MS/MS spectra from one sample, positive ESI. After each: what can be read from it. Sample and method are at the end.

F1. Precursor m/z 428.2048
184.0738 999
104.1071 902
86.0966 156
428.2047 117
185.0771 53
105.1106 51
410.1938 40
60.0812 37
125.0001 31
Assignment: Probably LPC 9:1;O2, C17H34NO9P, as [M+H]+. Estimated probability 0.78. Retention 2.6 min.
Annotated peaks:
86.0966 C5H12N+
104.1071 C5H14NO+
184.0738 C5H15NO4P+
428.2047 C17H35NO9P+ (precursor)

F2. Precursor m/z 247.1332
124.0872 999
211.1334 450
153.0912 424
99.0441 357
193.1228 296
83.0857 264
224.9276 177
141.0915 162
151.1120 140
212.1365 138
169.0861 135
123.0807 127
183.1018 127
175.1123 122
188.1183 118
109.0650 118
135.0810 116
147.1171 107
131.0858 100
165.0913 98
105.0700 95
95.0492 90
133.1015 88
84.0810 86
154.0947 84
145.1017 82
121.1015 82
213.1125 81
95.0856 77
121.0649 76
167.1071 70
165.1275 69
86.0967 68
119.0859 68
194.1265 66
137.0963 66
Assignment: Composition C15H19O3+; not identified further. Estimated probability 0.99. Retention 2.5 min.
Annotated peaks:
83.0857 C6H11+
95.0492 C6H7O+
95.0856 C7H11+
99.0441 C5H7O2+
105.0700 C8H9+
109.0650 C7H9O+
119.0859 C9H11+
121.0649 C8H9O+
121.1015 C9H13+
123.0807 C8H11O+
131.0858 C10H11+
133.1015 C10H13+
135.0810 C9H11O+
137.0963 C9H13O+
141.0915 C8H13O2+
145.1017 C11H13+
147.1171 C11H15+
151.1120 C10H15O+
153.0912 C9H13O2+
165.0913 C10H13O2+
165.1275 C11H17O+
167.1071 C10H15O2+
169.0861 C9H13O3+
175.1123 C12H15O+
183.1018 C10H15O3+
193.1228 C12H17O2+

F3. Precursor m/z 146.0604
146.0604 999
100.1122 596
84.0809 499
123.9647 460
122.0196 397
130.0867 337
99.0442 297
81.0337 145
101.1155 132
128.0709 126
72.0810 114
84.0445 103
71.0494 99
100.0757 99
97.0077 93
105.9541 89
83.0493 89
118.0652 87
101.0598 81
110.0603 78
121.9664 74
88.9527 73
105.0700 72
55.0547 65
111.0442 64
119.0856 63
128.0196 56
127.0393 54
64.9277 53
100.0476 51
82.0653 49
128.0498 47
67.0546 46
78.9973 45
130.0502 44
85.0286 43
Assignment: Tentative composition C9H8NO+. Much of the strong signal is not assigned to this ion. Retention 2.4 min.

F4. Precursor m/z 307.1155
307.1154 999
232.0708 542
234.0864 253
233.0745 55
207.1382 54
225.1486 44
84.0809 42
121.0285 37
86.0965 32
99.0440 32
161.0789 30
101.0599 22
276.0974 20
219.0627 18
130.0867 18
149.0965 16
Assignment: C14H20NaO6+; most likely C14H20O6 as [M+Na]+. No structure assigned. Estimated probability 0.85. Retention 2.6 min.
Annotated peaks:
99.0440 C5H7O2+
121.0285 C7H5O2+
232.0708 C11H13NaO4+•
234.0864 C11H15NaO4+•
307.1154 C14H20NaO6+ (precursor)
Possible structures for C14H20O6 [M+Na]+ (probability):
COc1cc(C=CCO)cc(OC)c1OC(CO)CO (0.10)
other (0.90)

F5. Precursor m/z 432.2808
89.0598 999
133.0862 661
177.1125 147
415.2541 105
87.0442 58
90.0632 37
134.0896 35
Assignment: Likely Nonaethylene glycol, OCCOCCOCCOCCOCCOCCOCCOCCOCCO (C18H38O10, [M+NH4]+). Likely class: Organooxygen compounds. Estimated probability 0.88. Retention 2.5 min.
Annotated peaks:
87.0442 C4H7O2+
89.0598 C4H9O2+ (piece *CCOCCO)
133.0862 C6H13O3+ (piece *CCOCCOCCO)
177.1125 C8H17O4+ (piece *CCOCCOCCOCCO)
415.2541 C18H39O10+
Possible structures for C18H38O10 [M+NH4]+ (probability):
Nonaethylene glycol, OCCOCCOCCOCCOCCOCCOCCOCCOCCO (0.88)
other (0.12)

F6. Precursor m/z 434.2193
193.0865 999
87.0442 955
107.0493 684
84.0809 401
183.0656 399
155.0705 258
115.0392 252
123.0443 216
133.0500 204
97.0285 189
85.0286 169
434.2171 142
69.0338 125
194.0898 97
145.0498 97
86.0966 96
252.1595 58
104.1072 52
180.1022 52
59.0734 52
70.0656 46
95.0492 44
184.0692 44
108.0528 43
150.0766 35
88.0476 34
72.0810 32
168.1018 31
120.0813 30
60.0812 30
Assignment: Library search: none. No confident formula. By mass alone: 155.0705 C8H11O3+, 145.0498 C6H9O4+, 133.0500 C5H9O4+, 123.0443 C7H7O2+, 115.0392 C5H7O3+, 107.0493 C7H7O+, 104.1072 C5H14NO+, 97.0285 C5H5O2+, 87.0442 C4H7O2+, 86.0966 C5H12N+, 85.0286 C4H5O2+, 84.0809 C5H10N+, 69.0338 C4H5O+. Possible markers: 85.0286 (the acylcarnitine marker), 84.0809 (lysine or pipecolate immonium). Retention 2.6 min.

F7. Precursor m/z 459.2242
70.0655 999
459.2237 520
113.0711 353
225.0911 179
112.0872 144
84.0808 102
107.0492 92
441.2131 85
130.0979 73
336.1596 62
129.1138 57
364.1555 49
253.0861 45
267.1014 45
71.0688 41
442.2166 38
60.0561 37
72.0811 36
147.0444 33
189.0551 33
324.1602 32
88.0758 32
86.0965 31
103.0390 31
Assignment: Tentative composition C23H31N4O6+. This scan alone may not settle the call. Estimated probability 0.70. Retention 2.5 min.
Annotated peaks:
70.0655 C4H8N+
84.0808 C5H10N+
107.0492 C7H7O+
112.0872 C5H10N3+
113.0711 C5H9N2O+
129.1138 C5H13N4+
130.0979 C5H12N3O+
225.0911 C15H13O2+
253.0861 C16H13O3+
267.1014 C17H15O3+
336.1596 C21H22NO3+
364.1555 C22H22NO4+
441.2131 C23H29N4O5+
459.2237 C23H31N4O6+ (precursor)

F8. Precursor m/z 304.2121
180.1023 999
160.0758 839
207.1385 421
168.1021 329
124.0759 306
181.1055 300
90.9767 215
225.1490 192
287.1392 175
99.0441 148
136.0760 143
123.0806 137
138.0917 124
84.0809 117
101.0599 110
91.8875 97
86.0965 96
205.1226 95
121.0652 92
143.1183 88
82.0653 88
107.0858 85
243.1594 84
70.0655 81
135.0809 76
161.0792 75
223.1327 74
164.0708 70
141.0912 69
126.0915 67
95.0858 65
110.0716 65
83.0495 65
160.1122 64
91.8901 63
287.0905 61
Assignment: Tentative composition C15H30NO5+. This scan alone may not settle the call. Estimated probability 0.80. Retention 2.6 min.
Annotated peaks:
83.0495 C5H7O+
95.0858 C7H11+
99.0441 C5H7O2+
101.0599 C5H9O2+
107.0858 C8H11+
121.0652 C8H9O+
123.0806 C8H11O+
135.0809 C9H11O+
141.0912 C8H13O2+
160.0758 C10H10NO+
160.1122 C11H14N+
164.0708 C9H10NO2+
205.1226 C13H17O2+
207.1385 C13H19O2+
223.1327 C13H19O3+
225.1490 C13H21O3+
243.1594 C13H23O4+

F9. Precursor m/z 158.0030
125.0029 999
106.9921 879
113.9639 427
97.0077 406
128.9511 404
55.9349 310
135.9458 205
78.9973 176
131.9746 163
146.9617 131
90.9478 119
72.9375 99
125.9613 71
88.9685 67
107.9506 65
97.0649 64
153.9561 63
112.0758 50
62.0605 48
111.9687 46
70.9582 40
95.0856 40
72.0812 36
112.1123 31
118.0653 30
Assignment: Likely iron adduct ion: FeC5H10O2+. This scan alone may not settle the call. Estimated probability 0.95. Retention 2.5 min.

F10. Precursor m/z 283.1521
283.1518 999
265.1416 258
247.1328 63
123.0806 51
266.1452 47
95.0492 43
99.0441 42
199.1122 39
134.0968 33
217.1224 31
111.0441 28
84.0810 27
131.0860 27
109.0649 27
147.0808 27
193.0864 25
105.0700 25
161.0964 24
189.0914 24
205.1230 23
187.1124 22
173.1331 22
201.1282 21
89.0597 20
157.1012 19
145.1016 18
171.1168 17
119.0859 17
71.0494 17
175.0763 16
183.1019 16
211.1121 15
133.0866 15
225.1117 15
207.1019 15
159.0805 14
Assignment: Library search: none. No confident formula. Neutral losses: H2O to 265.1416. By mass alone: 173.1331 C13H17+, 171.1168 C13H15+, 157.1012 C12H13+, 145.1016 C11H13+, 134.0968 C9H12N+, 133.0866 C6H13O3+, 131.0860 C10H11+, 119.0859 C9H11+, 111.0441 C6H7O2+, 109.0649 C7H9O+, 105.0700 C8H9+, 99.0441 C5H7O2+, 95.0492 C6H7O+, 89.0597 C4H9O2+, 84.0810 C5H10N+, 71.0494 C4H7O+. Retention 2.5 min.

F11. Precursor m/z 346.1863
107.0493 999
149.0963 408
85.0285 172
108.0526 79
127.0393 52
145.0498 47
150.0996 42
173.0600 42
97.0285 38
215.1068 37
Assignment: Likely Rhododendrin, CC(CCc1ccc(O)cc1)OC1OC(CO)C(O)C(O)C1O or a close isomer (C16H24O7, [M+NH4]+). Estimated probability 0.70. Retention 2.5 min.
Annotated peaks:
85.0285 C4H5O2+
107.0493 C7H7O+
127.0393 C6H7O3+
145.0498 C6H9O4+
149.0963 C10H13O+
173.0600 C11H9O2+
Possible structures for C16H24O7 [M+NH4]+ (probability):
Rhododendrin, CC(CCc1ccc(O)cc1)OC1OC(CO)C(O)C(O)C1O (0.70)
CC(O)CCc1ccc(OC2OC(CO)C(O)C(O)C2O)cc1 (0.06)
other (0.24)

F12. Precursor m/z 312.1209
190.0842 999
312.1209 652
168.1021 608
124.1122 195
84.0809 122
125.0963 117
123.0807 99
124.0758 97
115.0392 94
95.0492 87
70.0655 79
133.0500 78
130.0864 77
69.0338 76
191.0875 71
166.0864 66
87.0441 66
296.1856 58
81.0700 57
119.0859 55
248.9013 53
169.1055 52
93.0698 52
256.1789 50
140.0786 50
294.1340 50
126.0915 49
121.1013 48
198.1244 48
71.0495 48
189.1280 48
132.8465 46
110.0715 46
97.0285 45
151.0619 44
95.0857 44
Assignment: Tentatively Norcocaine, COC(=O)C1C2CCC(CC1OC(=O)c1ccccc1)N2 (C16H19NO4, [M+Na]+). Estimated probability 0.58. Retention 2.5 min.
Annotated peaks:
69.0338 C4H5O+
70.0655 C4H8N+
71.0495 C4H7O+
81.0700 C6H9+
84.0809 C5H10N+
87.0441 C4H7O2+
93.0698 C7H9+
95.0492 C6H7O+
95.0857 C7H11+
97.0285 C5H5O2+
115.0392 C5H7O3+
119.0859 C9H11+
121.1013 C9H13+
123.0807 C8H11O+
124.0758 C7H10NO+
124.1122 C8H14N+
125.0963 C8H13O+
126.0915 C7H12NO+
130.0864 C6H12NO2+
133.0500 C5H9O4+
166.0864 C9H12NO2+
168.1021 C9H14NO2+
189.1280 C13H17O+
190.0842 C9H13NNaO2+
312.1209 C16H19NNaO4+ (precursor)
Possible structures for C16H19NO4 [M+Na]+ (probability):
Norcocaine, COC(=O)C1C2CCC(CC1OC(=O)c1ccccc1)N2 (0.58)
Benzoylecgonine, CN1C2CCC1C(C(=O)O)C(OC(=O)c1ccccc1)C2 (0.17)
COC(=O)C1C2CCC(CC1C(=O)Oc1ccccc1)N2 (0.05)
other (0.20)

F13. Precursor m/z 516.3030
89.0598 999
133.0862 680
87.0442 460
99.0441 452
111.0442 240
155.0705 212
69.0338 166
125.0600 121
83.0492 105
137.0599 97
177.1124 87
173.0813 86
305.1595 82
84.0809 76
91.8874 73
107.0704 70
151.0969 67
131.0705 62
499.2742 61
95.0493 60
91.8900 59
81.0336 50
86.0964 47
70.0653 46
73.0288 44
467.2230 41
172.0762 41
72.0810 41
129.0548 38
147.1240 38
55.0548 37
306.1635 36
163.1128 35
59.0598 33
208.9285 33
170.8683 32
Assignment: Tentative composition C22H46NO12+. Estimated probability 0.69. Retention 2.6 min.
Annotated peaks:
69.0338 C4H5O+
73.0288 C3H5O2+
81.0336 C5H5O+
83.0492 C5H7O+
87.0442 C4H7O2+
89.0598 C4H9O2+
95.0493 C6H7O+
99.0441 C5H7O2+
107.0704 C4H11O3+
111.0442 C6H7O2+
125.0600 C7H9O2+
131.0705 C6H11O3+
133.0862 C6H13O3+
137.0599 C8H9O2+
151.0969 C6H15O4+
155.0705 C8H11O3+
172.0762 C11H10NO+
173.0813 C8H13O4+
177.1124 C8H17O4+
499.2742 C22H43O12+
Possible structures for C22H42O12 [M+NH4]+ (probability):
OCCOCCOCCOCCOC1COC2C(OCCOCCOCCOCCO)COC12 (0.28)
O=C(CCCCC(=O)OCCOCCOCCOCCO)OCCOCCOCCOCCO (0.06)
OCCOCCOCCOCCOCCOC1COC2C(OCCOCCOCCO)COC12 (in silico) (0.03)
other (0.63)

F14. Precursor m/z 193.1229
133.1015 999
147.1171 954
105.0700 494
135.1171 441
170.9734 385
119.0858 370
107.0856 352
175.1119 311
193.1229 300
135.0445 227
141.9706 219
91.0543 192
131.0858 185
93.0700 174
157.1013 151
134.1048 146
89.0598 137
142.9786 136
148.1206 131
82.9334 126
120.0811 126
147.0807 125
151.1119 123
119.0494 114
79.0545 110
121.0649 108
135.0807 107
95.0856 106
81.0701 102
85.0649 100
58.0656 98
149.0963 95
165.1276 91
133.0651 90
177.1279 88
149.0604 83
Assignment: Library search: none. Formula candidates: C12H17O2+, score 0.78. Assuming C12H17O2+: assigned ions: 175.1119 C12H15O+, 165.1276 C11H17O+, 157.1013 C12H13+, 151.1119 C10H15O+, 149.0963 C10H13O+, 149.0604 C9H9O2+, 147.1171 C11H15+, 147.0807 C10H11O+, 135.1171 C10H15+, 135.0807 C9H11O+, 135.0445 C8H7O2+, 133.1015 C10H13+, 133.0651 C9H9O+, 131.0858 C10H11+, 121.0649 C8H9O+, 119.0858 C9H11+, 119.0494 C8H7O+, 107.0856 C8H11+, 105.0700 C8H9+, 95.0856 C7H11+, 93.0700 C7H9+, 91.0543 C7H7+, 85.0649 C5H9O+, 81.0701 C6H9+, 79.0545 C6H7+. Neutral losses: H2O to 175.1119, 2 H2O to 157.1013, CH2O2 to 147.1171, C2H4O2 to 133.1015. Retention 2.6 min.

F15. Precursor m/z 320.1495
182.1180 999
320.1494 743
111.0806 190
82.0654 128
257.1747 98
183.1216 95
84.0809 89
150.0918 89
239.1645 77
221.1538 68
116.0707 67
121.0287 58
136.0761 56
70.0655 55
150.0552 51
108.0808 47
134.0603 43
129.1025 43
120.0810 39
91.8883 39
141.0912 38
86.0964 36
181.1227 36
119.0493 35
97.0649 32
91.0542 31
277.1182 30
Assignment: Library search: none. Formula candidates: C17H22NO5+, score 0.61. Assuming C17H22NO5+: peaks explained: 221.1538 C14H21O2+, 182.1180 C10H16NO2+, 150.0918 C9H12NO+, 150.0552 C8H8NO2+, 136.0761 C8H10NO+, 134.0603 C8H8NO+, 121.0287 C7H5O2+, 116.0707 C5H10NO2+, 111.0806 C7H11O+, 108.0808 C7H10N+, 84.0809 C5H10N+, 82.0654 C5H8N+, 70.0655 C4H8N+. Retention 2.5 min.
